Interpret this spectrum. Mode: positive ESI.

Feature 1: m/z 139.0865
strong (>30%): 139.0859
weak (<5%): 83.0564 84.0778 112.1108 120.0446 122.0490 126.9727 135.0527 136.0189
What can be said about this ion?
Ion formula probably C7H11N2O+. RT 61 s.

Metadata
Species: Homo sapiens
Mass spectrometer: maXis
Study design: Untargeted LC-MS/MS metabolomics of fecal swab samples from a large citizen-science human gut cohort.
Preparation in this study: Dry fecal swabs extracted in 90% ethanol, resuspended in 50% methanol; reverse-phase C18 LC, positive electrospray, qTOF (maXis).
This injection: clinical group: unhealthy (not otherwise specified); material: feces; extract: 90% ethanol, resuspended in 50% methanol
Data set: AmericanGut3K dataset
